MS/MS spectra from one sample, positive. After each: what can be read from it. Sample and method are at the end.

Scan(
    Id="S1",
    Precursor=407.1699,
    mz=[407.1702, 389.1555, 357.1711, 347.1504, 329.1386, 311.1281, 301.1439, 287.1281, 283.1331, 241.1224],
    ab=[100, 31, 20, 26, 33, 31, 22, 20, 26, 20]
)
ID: C21H27O8+; most likely C21H26O8 as [M+H]+. No structure assigned. Confidence 0.84. Elutes at 7.1 min.
Candidates for C21H26O8 [M+H]+, with the chance of each: Ailantinol A, COC(=O)C(C)C1CC(=O)OC2CC3C(C)=CC(=O)C(O)C3(C)C3C(=O)OCC213 (0.15) | COC(=O)C12OC1CCC1C3(C)CC(C4=CC(=O)OC4O)OC(=O)C3CCC12C (0.03) | not listed (0.82)
Assigned peaks: m/z 241.1224 C16H17O2+ | m/z 283.1331 C18H19O3+ | m/z 287.1281 C17H19O4+ | m/z 301.1439 C18H21O4+ | m/z 311.1281 C19H19O4+ (C2H8O4 lost) | m/z 329.1386 C19H21O5+ (C2H6O3 lost) | m/z 407.1702 C21H27O8+ (precursor)

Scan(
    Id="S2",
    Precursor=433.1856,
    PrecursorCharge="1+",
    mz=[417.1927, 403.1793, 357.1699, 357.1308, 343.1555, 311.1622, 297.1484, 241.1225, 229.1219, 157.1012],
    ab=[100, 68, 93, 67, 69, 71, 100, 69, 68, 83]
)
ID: C23H29O8+; most likely C23H28O8 as [M+H]+. No structure assigned. Confidence 0.85. Elutes at 7.3 min.
Candidates for C23H28O8 [M+H]+, with the chance of each: Salvinorin A, COC(=O)C1CC(OC(C)=O)C(=O)C2C1(C)CCC1C(=O)OC(c3ccoc3)CC12C (0.44) | CCOC(=O)OC1C2(C(C)C)OC2C2OC23C2(C)CCC4=C(COC4=O)C2CC2OC213 (0.04) | not listed (0.52)
Assigned peaks: m/z 157.1012 C12H13+ | m/z 229.1219 C15H17O2+ | m/z 241.1225 C16H17O2+ | m/z 297.1484 C19H21O3+ | m/z 343.1555 C20H23O5+ (C3H6O3 lost) | m/z 357.1699 C21H25O5+ (C2H4O3 lost)

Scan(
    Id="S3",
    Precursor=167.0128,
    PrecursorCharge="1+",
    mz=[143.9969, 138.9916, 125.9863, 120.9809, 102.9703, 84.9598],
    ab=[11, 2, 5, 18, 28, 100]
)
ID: Reads as inorganic or metal-containing ion. Confidence 0.80. Elutes at 7.3 min.

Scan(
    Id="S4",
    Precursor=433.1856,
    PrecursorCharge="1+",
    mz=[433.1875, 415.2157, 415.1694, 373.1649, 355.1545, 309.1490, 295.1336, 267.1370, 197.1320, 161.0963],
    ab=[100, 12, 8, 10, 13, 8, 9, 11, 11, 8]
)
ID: [M+H]+ of C23H28O8; probably Salvinorin A, COC(=O)C1CC(OC(C)=O)C(=O)C2C1(C)CCC1C(=O)OC(c3ccoc3)CC12C or a near isomer. Confidence 0.80. Elutes at 7.6 min.
Candidates for C23H28O8 [M+H]+, with the chance of each: Salvinorin A, COC(=O)C1CC(OC(C)=O)C(=O)C2C1(C)CCC1C(=O)OC(c3ccoc3)CC12C (0.44) | COC(=O)C1c2ccoc2CC2C1C(OC(C)=O)C1OC3CC(C)(C)C1(O3)C2(C)C=O (0.05) | COCC1OC(=O)C2=COC3C(=O)C4C5CCC(=O)C5(C)CC(OC(C)=O)C4C1(C)C23 (0.04) | sethukarailide, C=C(C)C1CCC2(O)C(=O)OC(CC(C)=Cc3cc(C(=O)OC)c(o3)C1)C2OC(C)=O (0.04) | COC1=C(C=O)C2CC(=O)OC3CC4C(C)CC(OC(C)=O)C(=O)C4(C)C(C1=O)C32C (in silico) (0.03) | not listed (0.40)
Assigned peaks: m/z 161.0963 C11H13O+ | m/z 197.1320 C15H17+ | m/z 295.1336 C19H19O3+ | m/z 309.1490 C20H21O3+ | m/z 355.1545 C21H23O5+ (C2H6O3 lost) | m/z 373.1649 C21H25O6+ (C2H4O2 lost) | m/z 433.1875 C23H29O8+ (precursor)

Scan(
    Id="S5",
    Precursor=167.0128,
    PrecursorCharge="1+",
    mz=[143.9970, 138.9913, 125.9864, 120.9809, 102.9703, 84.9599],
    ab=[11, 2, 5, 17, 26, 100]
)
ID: Reads as inorganic or metal-containing ion. Confidence 0.80. Elutes at 8.0 min.

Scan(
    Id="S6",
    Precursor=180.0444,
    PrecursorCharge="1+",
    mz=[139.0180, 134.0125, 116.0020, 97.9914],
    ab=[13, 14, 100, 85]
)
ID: Probably not a sample metabolite as such: calcium adduct ion, CaC6H10N3O+. Confidence 0.90. Elutes at 8.1 min.

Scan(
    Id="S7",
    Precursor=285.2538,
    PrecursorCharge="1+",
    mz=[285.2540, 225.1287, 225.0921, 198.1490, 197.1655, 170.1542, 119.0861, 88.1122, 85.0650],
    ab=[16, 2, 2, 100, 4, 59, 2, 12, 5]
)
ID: [M+H]+ of C16H32N2O2; best candidate, uncertain: N,N'-dipentylhexanediamide, CCCCCNC(=O)CCCCC(=O)NCCCCC. Likely class: Fatty Acyls. Confidence 0.58. Elutes at 8.2 min.
Candidates for C16H32N2O2 [M+H]+, with the chance of each: N,N'-dipentylhexanediamide, CCCCCNC(=O)CCCCC(=O)NCCCCC (0.58) | N,N'-bis(3-methylbutyl)hexanediamide, CC(C)CCNC(=O)CCCCC(=O)NCCC(C)C (0.06) | not listed (0.36)
Assigned peaks: m/z 85.0650 C5H9O+ | m/z 88.1122 C5H14N+ | m/z 170.1542 C10H20NO+ | m/z 198.1490 C11H20NO2+ (C5H13N lost) | m/z 285.2540 C16H33N2O2+ (precursor)

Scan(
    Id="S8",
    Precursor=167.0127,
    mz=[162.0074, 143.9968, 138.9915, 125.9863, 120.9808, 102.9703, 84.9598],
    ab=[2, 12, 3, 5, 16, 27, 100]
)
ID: Reads as inorganic or metal-containing ion. Confidence 0.80. Elutes at 8.4 min.

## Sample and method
Source given for the study: environmental samples
Mass spectrometer: Q Exactive
Preparation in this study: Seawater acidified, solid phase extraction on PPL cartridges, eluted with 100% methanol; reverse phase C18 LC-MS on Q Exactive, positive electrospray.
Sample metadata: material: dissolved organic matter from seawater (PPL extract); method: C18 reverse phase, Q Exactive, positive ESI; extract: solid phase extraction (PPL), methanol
Data set: Lab ETNP 2017 and 2018
Accession: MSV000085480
